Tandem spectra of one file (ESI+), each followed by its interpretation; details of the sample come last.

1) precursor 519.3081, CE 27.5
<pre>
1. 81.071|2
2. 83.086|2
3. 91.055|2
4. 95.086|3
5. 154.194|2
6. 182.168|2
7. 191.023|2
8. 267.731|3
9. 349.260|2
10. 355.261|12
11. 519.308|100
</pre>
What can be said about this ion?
Low-mass fragments fit 95.086 C7H11+, 91.055 C7H7+, 83.086 C6H11+, 81.071 C6H9+. Often a marker: 91.055 (benzyl or tropylium); isomers are possible.

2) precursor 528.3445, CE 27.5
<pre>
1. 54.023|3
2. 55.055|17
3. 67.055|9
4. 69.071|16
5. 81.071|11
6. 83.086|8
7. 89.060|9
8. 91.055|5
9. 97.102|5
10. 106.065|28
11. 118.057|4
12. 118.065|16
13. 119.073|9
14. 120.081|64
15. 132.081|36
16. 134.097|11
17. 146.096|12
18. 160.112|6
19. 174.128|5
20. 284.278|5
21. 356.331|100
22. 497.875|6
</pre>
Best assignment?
Formula candidates: C28H51NO6P+ 0.37. Low-mass fragments fit 160.112 C11H14N+, 146.096 C10H12N+, 134.097 C9H12N+, 132.081 C9H10N+, 120.081 C8H10N+, 118.065 C8H8N+, 106.065 C7H8N+, 91.055 C7H7+, 89.060 C4H9O2+, 83.086 C6H11+. Often a marker: 120.081 (phenylalanine immonium); isomers are possible.

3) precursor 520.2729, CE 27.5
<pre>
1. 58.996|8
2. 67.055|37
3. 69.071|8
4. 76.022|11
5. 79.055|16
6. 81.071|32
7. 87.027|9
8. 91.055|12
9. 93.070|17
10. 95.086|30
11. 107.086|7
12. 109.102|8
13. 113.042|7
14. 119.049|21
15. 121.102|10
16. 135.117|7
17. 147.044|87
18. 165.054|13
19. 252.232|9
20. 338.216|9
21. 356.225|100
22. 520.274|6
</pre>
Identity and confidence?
Likely formula C28H41NO6S ([M+H]+, ion C28H42NO6S+). Confidence 0.78.
Peaks: m/z 520.274 C28H42NO6S+ (precursor); m/z 356.225 C19H34NO3S+; m/z 338.216 C19H32NO2S+; m/z 252.232 C16H30NO+; m/z 165.054 C9H9O3+; m/z 147.044 C9H7O2+; m/z 135.117 C10H15+; m/z 121.102 C9H13+; m/z 119.049 C8H7O+; m/z 113.042 C6H9S+; m/z 109.102 C8H13+; m/z 107.086 C8H11+; m/z 95.086 C7H11+; m/z 93.070 C7H9+; m/z 91.055 C7H7+; m/z 87.027 C4H7S+; m/z 81.071 C6H9+; m/z 79.055 C6H7+; m/z 76.022 C2H6NS+; m/z 69.071 C5H9+; m/z 67.055 C5H7+; m/z 58.996 C2H3S+

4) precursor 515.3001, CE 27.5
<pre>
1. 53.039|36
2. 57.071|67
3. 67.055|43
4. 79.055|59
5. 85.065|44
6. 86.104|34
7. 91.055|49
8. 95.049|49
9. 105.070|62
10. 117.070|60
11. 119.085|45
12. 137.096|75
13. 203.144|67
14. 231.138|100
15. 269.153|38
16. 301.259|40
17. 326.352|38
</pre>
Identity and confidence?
Best ion formula, uncertain: C30H43O7+. Confidence 0.80.
Peaks: m/z 269.153 C18H21O2+; m/z 231.138 C15H19O2+; m/z 137.096 C9H13O+; m/z 119.085 C9H11+; m/z 117.070 C9H9+; m/z 105.070 C8H9+; m/z 95.049 C6H7O+; m/z 91.055 C7H7+; m/z 85.065 C5H9O+; m/z 79.055 C6H7+; m/z 67.055 C5H7+; m/z 57.071 C4H9+; m/z 53.039 C4H5+

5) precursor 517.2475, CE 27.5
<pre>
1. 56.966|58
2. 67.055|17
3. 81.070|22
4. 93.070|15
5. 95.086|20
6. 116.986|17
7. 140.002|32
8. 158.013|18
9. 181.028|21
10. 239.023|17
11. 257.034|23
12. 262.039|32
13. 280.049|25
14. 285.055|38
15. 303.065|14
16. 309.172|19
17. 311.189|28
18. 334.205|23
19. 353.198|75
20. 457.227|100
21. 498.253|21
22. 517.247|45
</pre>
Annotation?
Losses from the precursor: C2H4O2 to 457.227. Low-mass fragments fit 95.086 C7H11+, 93.070 C7H9+, 81.070 C6H9+, 67.055 C5H7+.

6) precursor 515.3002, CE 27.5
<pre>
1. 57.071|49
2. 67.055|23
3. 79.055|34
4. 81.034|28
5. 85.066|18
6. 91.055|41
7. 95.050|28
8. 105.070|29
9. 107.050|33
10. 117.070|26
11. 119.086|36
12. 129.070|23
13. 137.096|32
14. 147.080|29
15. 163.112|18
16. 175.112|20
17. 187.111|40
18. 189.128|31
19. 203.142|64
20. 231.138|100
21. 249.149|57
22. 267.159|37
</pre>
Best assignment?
Low-mass fragments fit 163.112 C11H15O+, 137.096 C9H13O+, 129.070 C10H9+, 119.086 C9H11+, 117.070 C9H9+, 107.050 C7H7O+, 105.070 C8H9+, 95.050 C6H7O+, 91.055 C7H7+, 81.034 C5H5O+, 79.055 C6H7+. Often a marker: 91.055 (benzyl or tropylium); isomers are possible.

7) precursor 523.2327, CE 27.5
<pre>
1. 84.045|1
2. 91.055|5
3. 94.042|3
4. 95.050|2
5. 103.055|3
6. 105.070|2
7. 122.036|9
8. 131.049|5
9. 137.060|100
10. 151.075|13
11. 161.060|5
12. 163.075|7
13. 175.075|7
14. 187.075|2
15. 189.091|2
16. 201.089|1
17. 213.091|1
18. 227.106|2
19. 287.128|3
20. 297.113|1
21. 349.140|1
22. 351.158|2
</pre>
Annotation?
Likely formula C30H34O8 ([M+H]+, ion C30H35O8+). Confidence 0.74.
Peaks: m/z 175.075 C11H11O2+; m/z 163.075 C10H11O2+; m/z 161.060 C10H9O2+; m/z 151.075 C9H11O2+; m/z 137.060 C8H9O2+; m/z 131.049 C9H7O+; m/z 91.055 C7H7+

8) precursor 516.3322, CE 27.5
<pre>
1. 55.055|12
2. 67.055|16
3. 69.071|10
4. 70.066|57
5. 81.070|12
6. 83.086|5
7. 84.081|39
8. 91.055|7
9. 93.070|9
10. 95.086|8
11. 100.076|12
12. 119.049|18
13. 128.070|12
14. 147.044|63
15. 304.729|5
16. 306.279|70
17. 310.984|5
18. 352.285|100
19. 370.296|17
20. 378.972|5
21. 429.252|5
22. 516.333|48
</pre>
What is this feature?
Best ion formula, uncertain: C30H46NO6+. Confidence 0.86.
Peaks: m/z 516.333 C30H46NO6+ (precursor); m/z 370.296 C21H40NO4+; m/z 352.285 C21H38NO3+; m/z 306.279 C20H36NO+; m/z 147.044 C9H7O2+; m/z 128.070 C6H10NO2+; m/z 119.049 C8H7O+; m/z 100.076 C5H10NO+; m/z 95.086 C7H11+; m/z 93.070 C7H9+; m/z 91.055 C7H7+; m/z 84.081 C5H10N+; m/z 83.086 C6H11+; m/z 81.070 C6H9+; m/z 70.066 C4H8N+; m/z 69.071 C5H9+; m/z 67.055 C5H7+; m/z 55.055 C4H7+

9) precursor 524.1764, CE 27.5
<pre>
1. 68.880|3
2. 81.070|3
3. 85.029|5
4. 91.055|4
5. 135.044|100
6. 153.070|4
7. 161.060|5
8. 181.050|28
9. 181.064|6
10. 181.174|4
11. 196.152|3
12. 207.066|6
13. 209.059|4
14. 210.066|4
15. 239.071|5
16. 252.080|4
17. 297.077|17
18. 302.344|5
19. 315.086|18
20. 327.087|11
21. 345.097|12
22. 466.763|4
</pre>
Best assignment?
Best ion formula, uncertain: C24H30NO12+. Confidence 0.72.
Peaks: m/z 345.097 C18H17O7+; m/z 327.087 C18H15O6+; m/z 315.086 C17H15O6+; m/z 297.077 C17H13O5+; m/z 239.071 C15H11O3+; m/z 209.059 C14H9O2+; m/z 207.066 C11H11O4+; m/z 181.064 C13H9O+; m/z 181.050 C9H9O4+; m/z 161.060 C10H9O2+; m/z 135.044 C8H7O2+; m/z 85.029 C4H5O2+

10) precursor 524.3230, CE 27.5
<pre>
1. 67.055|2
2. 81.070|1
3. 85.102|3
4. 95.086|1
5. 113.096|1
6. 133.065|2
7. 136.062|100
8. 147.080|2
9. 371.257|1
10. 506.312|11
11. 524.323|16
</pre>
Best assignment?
Best ion formula, uncertain: C29H42N5O4+. Confidence 0.66.
Peaks: m/z 524.323 C29H42N5O4+ (precursor); m/z 506.312 C29H40N5O3+; m/z 136.062 C5H6N5+

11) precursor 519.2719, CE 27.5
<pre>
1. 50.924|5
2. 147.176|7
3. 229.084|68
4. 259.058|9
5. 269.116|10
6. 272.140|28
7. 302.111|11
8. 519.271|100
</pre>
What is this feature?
Best ion formula, uncertain: C30H40NaO6+. Confidence 0.77.
Peaks: m/z 519.271 C30H40NaO6+ (precursor); m/z 259.058 C12H12NaO5+; m/z 229.084 C12H14NaO3+

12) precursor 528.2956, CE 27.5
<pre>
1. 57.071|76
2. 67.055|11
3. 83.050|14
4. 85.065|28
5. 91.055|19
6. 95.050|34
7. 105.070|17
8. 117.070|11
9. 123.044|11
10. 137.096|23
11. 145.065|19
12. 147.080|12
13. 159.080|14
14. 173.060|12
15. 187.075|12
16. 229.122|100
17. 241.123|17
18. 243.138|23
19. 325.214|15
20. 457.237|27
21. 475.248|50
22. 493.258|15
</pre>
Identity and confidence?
Best ion formula, uncertain: C30H42NO7+. Confidence 0.80.
Peaks: m/z 493.258 C30H37O6+; m/z 475.248 C30H35O5+; m/z 457.237 C30H33O4+; m/z 243.138 C16H19O2+; m/z 241.123 C16H17O2+; m/z 229.122 C15H17O2+; m/z 187.075 C12H11O2+; m/z 173.060 C11H9O2+; m/z 159.080 C11H11O+; m/z 147.080 C10H11O+; m/z 145.065 C10H9O+; m/z 137.096 C9H13O+; m/z 123.044 C7H7O2+; m/z 117.070 C9H9+; m/z 105.070 C8H9+; m/z 95.050 C6H7O+; m/z 91.055 C7H7+; m/z 85.065 C5H9O+; m/z 83.050 C5H7O+; m/z 67.055 C5H7+; m/z 57.071 C4H9+

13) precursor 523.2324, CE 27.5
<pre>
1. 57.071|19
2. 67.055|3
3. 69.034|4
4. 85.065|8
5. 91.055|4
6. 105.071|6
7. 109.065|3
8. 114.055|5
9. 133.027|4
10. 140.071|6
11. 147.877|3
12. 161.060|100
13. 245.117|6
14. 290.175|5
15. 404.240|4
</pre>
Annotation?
Best ion formula, uncertain: C30H35O8+. Confidence 0.81.
Possible structures for C30H34O8 [M+H]+ (probability): C=C1C(=O)C23C(=O)OC4CCC(C)(C)C5C(O)OCC45C2CCC1C3OC(=O)C=Cc1ccc(OC)cc1: 0.34; something else: 0.66
Peaks: m/z 245.117 C15H17O3+; m/z 161.060 C10H9O2+; m/z 105.071 C8H9+; m/z 91.055 C7H7+; m/z 85.065 C5H9O+; m/z 57.071 C4H9+

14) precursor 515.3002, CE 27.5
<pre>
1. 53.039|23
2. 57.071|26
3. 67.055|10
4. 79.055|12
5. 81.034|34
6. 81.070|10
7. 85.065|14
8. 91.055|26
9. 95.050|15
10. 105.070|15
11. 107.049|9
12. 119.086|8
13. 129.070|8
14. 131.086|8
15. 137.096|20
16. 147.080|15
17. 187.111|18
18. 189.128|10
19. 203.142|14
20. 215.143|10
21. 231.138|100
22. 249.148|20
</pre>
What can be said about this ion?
Formula candidates: C30H43O7+ 0.75. The first would be C30H42O7 as [M+H]+. Assuming C30H43O7+: fragments: 249.148 C15H21O3+, 231.138 C15H19O2+, 215.143 C15H19O+, 203.142 C14H19O+, 189.128 C13H17O+, 187.111 C13H15O+, 147.080 C10H11O+, 137.096 C9H13O+, 131.086 C10H11+, 129.070 C10H9+, 119.086 C9H11+, 107.049 C7H7O+, 105.070 C8H9+, 95.050 C6H7O+, 91.055 C7H7+, 85.065 C5H9O+, 81.070 C6H9+, 81.034 C5H5O+, 79.055 C6H7+, 67.055 C5H7+, 57.071 C4H9+, 53.039 C4H5+.

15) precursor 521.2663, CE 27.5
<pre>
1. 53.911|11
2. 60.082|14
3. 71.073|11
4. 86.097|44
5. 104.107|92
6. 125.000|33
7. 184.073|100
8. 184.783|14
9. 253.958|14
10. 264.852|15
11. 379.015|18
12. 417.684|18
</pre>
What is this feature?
Low-mass fragments fit 104.107 C5H14NO+, 86.097 C5H12N+. Often a marker: 104.107 (choline); isomers are possible.

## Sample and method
Species named by the depositors: Ginkgo biloba
MS platform: Q Exactive
Project: Reference metabolome of Ginkgo biloba, several tissues, redundant spectra removed
